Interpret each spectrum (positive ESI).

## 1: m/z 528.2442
55.054 : 16 = C4H7+, 57.070 : 46 = C4H9+, 69.070 : 90 = C5H9+, 71.086 : 22 = C5H11+, 81.070 : 7 = C6H9+, 83.085 : 100 = C6H11+, 85.101 : 16 = C6H13+, 95.049 : 15 = C6H7O+, 95.085 : 3, 97.101 : 88 = C7H13+, 109.101 : 3, 111.117 : 76 = C8H15+, 123.116 : 4 = C9H15+, 125.132 : 36 = C9H17+, 137.132 : 3, 139.148 : 13 = C10H19+, 153.164 : 4, 193.195 : 5 = C14H25+, 195.211 : 12 = C14H27+, 240.027 : 35 = C11H12O2S2+•
Annotation: Ion formula probably C26H42NO6S2+. RT = 20.2 min

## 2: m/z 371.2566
62.982 : 9, 73.047 : 26, 91.057 : 100, 95.086 : 9 = C7H11+, 105.073 : 26, 109.101 : 15 = C8H13+, 111.080 : 10 = C7H11O+, 119.086 : 19 = C9H11+, 121.101 : 7 = C9H13+, 125.096 : 7 = C8H13O+, 135.080 : 17 = C9H11O+, 137.096 : 38 = C9H13O+, 151.112 : 13 = C10H15O+, 175.148 : 7 = C13H19+, 187.148 : 39 = C14H19+, 189.164 : 24 = C14H21+, 206.957 : 8, 268.978 : 9, 285.009 : 55, 299.025 : 7, 299.061 : 10, 303.020 : 9, 307.241 : 9 = C23H31+ (loss of CH2O2 + H2O), 311.126 : 11, 325.252 : 39 = C23H33O+ (loss of CH2O2), 353.247 : 15 = C24H33O2+ (loss of H2O), 355.070 : 9, 371.256 : 91 = precursor
Annotation: Ion formula probably C24H35O3+. RT = 20.1 min

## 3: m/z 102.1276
56.050 : 2, 57.070 : 1 = C4H9+ (loss of C2H7N), 58.065 : 13 = C3H8N+ (loss of C3H8), 60.044 : 1, 68.942 : 1, 72.081 : 2 = C4H10N+ (loss of C2H6), 74.060 : 10, 74.096 : 12 = C4H12N+ (loss of C2H4), 75.977 : 1, 84.081 : 1, 84.085 : 1, 85.028 : 3, 102.128 : 100 = precursor
Annotation: Tentatively Triethylamine, CCN(CC)CC (C6H15N, [M+H]+). RT = 20.0 min.
Structure candidates for C6H15N [M+H]+, most likely first: Triethylamine, CCN(CC)CC, p=56% | something else, p=44%

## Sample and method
MS platform: Q Exactive HF
Sample: method: LC-HRMS Q Exactive HF, positive mode; extract: solid-phase extraction (HLB disk), acetonitrile/water 10:90; setting: river, Luxembourg monitoring; material: river surface water
Dataset: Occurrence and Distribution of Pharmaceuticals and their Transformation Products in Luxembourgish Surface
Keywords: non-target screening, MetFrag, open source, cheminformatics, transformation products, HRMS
